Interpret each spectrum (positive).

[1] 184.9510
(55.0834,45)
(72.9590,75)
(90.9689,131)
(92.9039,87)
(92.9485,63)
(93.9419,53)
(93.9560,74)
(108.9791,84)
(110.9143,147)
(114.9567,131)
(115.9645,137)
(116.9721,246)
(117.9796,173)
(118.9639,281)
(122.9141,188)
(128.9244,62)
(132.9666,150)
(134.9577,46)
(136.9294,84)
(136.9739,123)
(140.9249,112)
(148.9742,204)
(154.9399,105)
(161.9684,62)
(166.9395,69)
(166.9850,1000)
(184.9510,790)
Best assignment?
Likely inorganic or metal-containing ion. RT 15.3 min.

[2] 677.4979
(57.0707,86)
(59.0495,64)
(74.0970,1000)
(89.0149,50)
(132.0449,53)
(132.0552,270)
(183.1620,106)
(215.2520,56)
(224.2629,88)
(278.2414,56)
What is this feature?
By mass alone: 74.0970 C4H12N+, 59.0495 C3H7O+. RT 13.0 min.

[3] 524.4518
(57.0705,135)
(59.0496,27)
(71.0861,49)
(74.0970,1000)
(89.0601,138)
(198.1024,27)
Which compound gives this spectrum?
By mass alone: 89.0601 C4H9O2+, 74.0970 C4H12N+. RT 13.1 min.

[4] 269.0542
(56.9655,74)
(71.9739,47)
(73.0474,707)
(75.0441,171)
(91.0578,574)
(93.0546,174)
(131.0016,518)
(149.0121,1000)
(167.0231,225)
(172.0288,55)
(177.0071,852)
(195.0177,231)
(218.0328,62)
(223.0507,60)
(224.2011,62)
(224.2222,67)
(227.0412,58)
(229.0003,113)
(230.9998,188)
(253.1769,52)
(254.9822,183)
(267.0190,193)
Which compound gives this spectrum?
By mass alone: 93.0546 C3H9O3+, 75.0441 C3H7O2+. RT 16.5 min.

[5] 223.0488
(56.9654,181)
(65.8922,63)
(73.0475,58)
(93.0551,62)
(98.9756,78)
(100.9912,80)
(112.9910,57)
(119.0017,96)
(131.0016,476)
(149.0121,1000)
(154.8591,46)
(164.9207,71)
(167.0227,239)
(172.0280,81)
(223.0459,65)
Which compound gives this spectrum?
Likely calcium adduct ion: CaC6H15O6+. RT 14.9 min.

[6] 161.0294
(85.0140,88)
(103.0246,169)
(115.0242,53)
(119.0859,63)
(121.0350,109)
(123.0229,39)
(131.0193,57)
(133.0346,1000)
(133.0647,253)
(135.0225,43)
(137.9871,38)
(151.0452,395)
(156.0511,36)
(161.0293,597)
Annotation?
Mass differences fit CO to 133.0346. RT 15.7 min.

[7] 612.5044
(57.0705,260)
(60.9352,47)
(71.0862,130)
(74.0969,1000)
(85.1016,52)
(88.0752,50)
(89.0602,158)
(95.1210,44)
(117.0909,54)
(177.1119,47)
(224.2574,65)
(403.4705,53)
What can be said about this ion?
Tentative composition C32H70NO9+. The call may need more than this one scan. RT 13.0 min.
Annotated peaks: 57.0705: C4H9+; 71.0862: C5H11+; 85.1016: C6H13+; 117.0909: C6H13O2+

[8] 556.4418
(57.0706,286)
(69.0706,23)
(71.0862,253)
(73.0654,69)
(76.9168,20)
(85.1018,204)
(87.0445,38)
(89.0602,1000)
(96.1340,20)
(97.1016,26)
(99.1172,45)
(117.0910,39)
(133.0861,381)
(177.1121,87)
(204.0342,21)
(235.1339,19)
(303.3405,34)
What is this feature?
Tentatively Octaethylene glycol monododecyl ether, CCCCCCCCCCCCOCCOCCOCCOCCOCCOCCOCCOCCO or a related isomer (C28H58O9, [M+NH4]+). Likely class: Organooxygen compounds. RT 13.2 min.
Candidates for C28H58O9 [M+NH4]+, with the chance of each: Octaethylene glycol monododecyl ether, CCCCCCCCCCCCOCCOCCOCCOCCOCCOCCOCCOCCO 0.44; something else 0.56
Annotated peaks: 57.0706: C4H9+; 71.0862: C5H11+; 73.0654: C4H9O+; 85.1018: C6H13+; 89.0602: C4H9O2+; 99.1172: C7H15+; 133.0861: C6H13O3+; 177.1121: C8H17O4+

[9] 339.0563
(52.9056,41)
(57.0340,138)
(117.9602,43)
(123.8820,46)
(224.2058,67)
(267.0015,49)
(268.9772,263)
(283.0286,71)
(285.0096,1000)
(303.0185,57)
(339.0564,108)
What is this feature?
Likely siloxane background ion. RT 17.5 min.

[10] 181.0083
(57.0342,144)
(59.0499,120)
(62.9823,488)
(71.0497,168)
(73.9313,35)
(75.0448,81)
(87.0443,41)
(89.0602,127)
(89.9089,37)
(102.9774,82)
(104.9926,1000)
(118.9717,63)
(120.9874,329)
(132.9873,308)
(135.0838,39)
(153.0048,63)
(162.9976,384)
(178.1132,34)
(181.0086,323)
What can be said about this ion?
Mass differences fit H2O to 162.9976, C2H4O2 to 120.9874. RT 17.1 min.

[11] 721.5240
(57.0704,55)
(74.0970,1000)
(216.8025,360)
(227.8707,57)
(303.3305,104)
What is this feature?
By mass alone: 74.0970 C4H12N+, 57.0704 C4H9+. RT 13.0 min.

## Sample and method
MS platform: Q Exactive HF
Preparation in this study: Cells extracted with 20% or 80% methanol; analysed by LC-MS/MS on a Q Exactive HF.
Medium: LB
Run type: medium control
Extract: 80% methanol
Title: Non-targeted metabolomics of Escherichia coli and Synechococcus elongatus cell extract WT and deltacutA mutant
Keywords: CutA, PII-like
Accession: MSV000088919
